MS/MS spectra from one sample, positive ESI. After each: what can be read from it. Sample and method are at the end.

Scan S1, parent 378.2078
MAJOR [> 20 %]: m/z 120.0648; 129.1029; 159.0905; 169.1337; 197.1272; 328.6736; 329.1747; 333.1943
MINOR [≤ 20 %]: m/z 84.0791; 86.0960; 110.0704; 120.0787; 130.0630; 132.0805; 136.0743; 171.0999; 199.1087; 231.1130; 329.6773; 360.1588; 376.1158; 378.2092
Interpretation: By mass alone: 169.1337 C9H17N2O+, 132.0805 C9H10N+, 86.0960 C5H12N+. Formula: undetermined. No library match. Elutes at 2.6 min.

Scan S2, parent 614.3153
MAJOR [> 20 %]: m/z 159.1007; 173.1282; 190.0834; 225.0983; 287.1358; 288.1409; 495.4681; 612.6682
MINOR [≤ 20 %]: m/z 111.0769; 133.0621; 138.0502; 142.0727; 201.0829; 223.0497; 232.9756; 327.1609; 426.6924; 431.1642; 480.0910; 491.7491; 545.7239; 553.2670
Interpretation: By mass alone: 173.1282 C8H17N2O2+. Formula: undetermined. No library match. Elutes at 2.7 min.

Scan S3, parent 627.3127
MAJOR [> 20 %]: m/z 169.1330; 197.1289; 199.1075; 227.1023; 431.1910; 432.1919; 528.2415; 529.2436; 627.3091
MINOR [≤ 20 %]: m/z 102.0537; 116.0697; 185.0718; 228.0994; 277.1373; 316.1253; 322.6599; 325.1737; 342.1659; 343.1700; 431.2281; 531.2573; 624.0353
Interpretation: Formula: undetermined. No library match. Elutes at 2.7 min.

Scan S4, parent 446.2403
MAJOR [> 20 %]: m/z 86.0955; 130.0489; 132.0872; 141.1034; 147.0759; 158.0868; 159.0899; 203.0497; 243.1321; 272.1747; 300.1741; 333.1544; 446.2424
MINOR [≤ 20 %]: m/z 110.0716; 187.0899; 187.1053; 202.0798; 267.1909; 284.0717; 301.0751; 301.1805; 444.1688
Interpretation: Likely formula C22H31N5O5 ([M+H]+, ion C22H32N5O5+). Elutes at 2.8 min.

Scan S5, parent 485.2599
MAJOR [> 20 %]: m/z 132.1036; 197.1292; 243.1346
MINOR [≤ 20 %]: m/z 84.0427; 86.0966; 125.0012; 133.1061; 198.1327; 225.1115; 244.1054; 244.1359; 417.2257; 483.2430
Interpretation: Tentative composition C22H37N4O8+. Elutes at 2.8 min.
Fragment ions: 86.0966 C5H12N+; 197.1292 C10H17N2O2+; 243.1346 C11H19N2O4+

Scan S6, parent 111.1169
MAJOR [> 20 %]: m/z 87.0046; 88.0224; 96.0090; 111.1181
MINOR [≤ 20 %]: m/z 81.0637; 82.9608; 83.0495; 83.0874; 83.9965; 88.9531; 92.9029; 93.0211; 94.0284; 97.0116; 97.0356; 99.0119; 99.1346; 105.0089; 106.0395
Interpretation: Tentative composition C8H15+. Possibly formed in the source. Much of the strong signal is not assigned to this ion. Elutes at 2.8 min.

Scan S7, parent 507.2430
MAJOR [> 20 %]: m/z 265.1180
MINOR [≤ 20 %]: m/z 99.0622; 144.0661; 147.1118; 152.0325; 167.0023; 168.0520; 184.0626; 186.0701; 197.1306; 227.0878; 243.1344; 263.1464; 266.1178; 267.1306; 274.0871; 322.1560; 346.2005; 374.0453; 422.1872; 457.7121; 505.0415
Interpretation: Tentative composition C22H36N4NaO8+. Another ion of the same compound would help confirm this. Elutes at 2.8 min.
Fragment ions: 144.0661 C6H10NO3+; 152.0325 C5H7NNaO3+; 227.0878 C6H15N2O7+; 243.1344 C11H19N2O4+; 265.1180 C13H17N2O4+; 266.1178 C17H16NO2+; 267.1306 C8H19N4O6+; 274.0871 C18H12NO2+; 322.1560 C19H20N3O2+; 346.2005 C20H28NO4+

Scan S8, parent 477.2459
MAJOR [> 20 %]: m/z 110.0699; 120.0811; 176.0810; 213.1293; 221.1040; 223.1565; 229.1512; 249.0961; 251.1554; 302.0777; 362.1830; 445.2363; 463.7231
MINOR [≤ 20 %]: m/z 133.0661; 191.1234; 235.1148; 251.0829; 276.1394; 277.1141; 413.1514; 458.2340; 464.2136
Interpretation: Tentative composition C22H33N6O6+. Elutes at 2.9 min.
Fragment ions: 120.0811 C8H10N+; 176.0810 C9H10N3O+; 221.1040 C10H13N4O2+; 223.1565 C13H21NO2+•; 235.1148 C6H15N6O4+; 251.1554 C17H19N2+; 276.1394 C19H18NO+; 277.1141 C9H17N4O6+; 302.0777 C14H12N3O5+; 362.1830 C17H24N5O4+

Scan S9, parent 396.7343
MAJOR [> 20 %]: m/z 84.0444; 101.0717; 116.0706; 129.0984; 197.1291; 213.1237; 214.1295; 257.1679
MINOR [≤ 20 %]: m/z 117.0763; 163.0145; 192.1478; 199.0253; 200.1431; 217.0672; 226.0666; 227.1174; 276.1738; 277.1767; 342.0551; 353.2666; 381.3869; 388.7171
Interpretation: By mass alone: 116.0706 C5H10NO2+, 84.0444 C4H6NO+. Often a marker: 84.0444 (glutamate or glutamine fragment); isomers are possible. Formula: undetermined. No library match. Elutes at 2.9 min.

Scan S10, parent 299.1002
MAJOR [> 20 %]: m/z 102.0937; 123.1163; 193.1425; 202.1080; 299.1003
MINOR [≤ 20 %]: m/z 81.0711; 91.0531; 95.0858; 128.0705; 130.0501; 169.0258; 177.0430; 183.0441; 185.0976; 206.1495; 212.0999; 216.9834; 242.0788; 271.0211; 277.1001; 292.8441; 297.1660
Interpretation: Composition C14H16N2NaO4+; not identified further. Another ion of the same compound would help confirm this. Elutes at 3.0 min.

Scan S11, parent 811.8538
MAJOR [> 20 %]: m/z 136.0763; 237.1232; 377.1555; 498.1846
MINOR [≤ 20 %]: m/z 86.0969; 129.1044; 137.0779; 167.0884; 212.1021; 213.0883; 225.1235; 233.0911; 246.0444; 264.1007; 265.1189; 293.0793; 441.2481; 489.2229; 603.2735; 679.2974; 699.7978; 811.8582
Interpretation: By mass alone: 136.0763 C8H10NO+, 86.0969 C5H12N+. Often a marker: 136.0763 (tyrosine immonium); isomers are possible. Formula: undetermined. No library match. Elutes at 3.0 min.

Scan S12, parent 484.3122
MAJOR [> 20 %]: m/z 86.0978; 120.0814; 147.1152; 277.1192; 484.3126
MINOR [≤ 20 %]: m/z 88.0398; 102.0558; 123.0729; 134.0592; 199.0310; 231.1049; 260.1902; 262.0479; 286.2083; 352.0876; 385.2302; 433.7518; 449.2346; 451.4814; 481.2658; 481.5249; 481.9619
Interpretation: By mass alone: 120.0814 C8H10N+, 88.0398 C3H6NO2+. Often a marker: 120.0814 (phenylalanine immonium); isomers are possible. Formula: undetermined. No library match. Elutes at 3.0 min.

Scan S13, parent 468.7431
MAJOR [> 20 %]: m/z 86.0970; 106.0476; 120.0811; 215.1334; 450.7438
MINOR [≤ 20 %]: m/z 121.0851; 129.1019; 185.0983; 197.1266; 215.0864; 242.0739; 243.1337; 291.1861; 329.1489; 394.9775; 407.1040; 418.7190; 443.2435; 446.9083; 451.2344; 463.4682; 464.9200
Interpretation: By mass alone: 129.1019 C6H13N2O+, 120.0811 C8H10N+, 86.0970 C5H12N+. Often a marker: 120.0811 (phenylalanine immonium); isomers are possible. Formula: undetermined. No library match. Elutes at 3.0 min.

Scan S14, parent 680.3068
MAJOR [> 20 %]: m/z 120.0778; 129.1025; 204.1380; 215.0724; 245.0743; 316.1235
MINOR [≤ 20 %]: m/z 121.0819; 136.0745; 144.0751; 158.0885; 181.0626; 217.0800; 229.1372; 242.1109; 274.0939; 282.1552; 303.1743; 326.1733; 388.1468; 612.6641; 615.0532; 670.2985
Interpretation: By mass alone: 129.1025 C6H13N2O+. Formula: undetermined. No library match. Elutes at 3.1 min.

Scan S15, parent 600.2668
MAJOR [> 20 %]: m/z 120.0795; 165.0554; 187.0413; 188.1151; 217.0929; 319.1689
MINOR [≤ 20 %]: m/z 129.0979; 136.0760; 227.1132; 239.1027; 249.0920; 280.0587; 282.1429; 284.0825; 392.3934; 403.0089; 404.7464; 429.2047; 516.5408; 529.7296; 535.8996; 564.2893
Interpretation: Neutral losses: HCl to 564.2893. By mass alone: 136.0760 C8H10NO+. Often a marker: 136.0760 (tyrosine immonium); isomers are possible. Formula: undetermined. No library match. Elutes at 3.1 min.

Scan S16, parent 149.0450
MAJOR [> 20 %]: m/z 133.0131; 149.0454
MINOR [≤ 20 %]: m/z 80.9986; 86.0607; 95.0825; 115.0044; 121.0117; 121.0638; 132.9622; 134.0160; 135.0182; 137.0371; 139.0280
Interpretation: Tentative composition C5H9O5+. This scan alone may not settle the call. Elutes at 3.4 min.
Fragment ions: 133.0131 C4H5O5+ (CH4 lost); 149.0454 C5H9O5+ precursor

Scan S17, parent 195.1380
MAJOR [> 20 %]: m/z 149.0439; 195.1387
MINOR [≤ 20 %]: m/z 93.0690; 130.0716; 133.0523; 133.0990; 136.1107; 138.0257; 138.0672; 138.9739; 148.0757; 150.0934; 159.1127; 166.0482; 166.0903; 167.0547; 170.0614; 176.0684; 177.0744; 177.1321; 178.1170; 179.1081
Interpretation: Tentative composition C12H19O2+. Elutes at 3.4 min.

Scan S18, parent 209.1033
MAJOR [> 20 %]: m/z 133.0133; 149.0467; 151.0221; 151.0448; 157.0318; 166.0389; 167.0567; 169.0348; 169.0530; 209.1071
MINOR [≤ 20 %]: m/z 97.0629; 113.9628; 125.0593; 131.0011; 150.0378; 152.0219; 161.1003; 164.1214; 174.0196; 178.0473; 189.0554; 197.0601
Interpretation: Tentative composition C9H13N4O2+. Much of the strong signal is not assigned to this ion. Elutes at 3.4 min.

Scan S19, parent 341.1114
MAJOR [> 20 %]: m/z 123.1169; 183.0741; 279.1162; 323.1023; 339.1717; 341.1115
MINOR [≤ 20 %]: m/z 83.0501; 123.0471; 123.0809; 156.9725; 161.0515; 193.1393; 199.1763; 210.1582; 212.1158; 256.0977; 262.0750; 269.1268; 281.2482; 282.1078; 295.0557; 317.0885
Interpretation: Composition C16H18N2NaO5+; not identified further. Another ion of the same compound would help confirm this. Elutes at 3.5 min.

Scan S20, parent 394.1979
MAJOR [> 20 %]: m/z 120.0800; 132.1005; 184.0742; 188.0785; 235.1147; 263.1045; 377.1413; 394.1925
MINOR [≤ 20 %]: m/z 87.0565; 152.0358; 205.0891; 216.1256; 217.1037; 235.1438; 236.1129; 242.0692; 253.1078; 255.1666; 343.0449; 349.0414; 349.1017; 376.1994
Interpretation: Formula: undetermined. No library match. Elutes at 3.5 min.

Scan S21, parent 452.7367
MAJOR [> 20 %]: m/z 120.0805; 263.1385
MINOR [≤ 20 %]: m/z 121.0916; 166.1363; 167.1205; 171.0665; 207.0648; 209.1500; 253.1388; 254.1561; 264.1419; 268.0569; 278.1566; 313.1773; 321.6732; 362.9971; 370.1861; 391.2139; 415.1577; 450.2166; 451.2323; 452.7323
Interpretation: By mass alone: 171.0665 C9H7N4+, 120.0805 C8H10N+. Often a marker: 120.0805 (phenylalanine immonium); isomers are possible. Formula: undetermined. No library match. Elutes at 3.5 min.

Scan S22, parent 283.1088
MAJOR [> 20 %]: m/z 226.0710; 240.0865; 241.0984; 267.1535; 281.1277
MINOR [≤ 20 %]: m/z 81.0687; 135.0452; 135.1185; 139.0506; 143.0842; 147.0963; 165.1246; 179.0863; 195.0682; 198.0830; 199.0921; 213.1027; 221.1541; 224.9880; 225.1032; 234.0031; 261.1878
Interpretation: Tentative composition C16H15N2O3+. This scan alone may not settle the call. Much of the strong signal is not assigned to this ion. Elutes at 3.5 min.

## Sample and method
Sample origin: Homo sapiens
Instrument: maXis 4G
Preparation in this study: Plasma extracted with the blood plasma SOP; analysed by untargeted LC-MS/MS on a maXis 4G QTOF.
Material: blood plasma
Clinical group: healthy
Title: Nobel twin study blood plasma
Keywords: blood, serum, twins, NAFLD, Cirrhosis
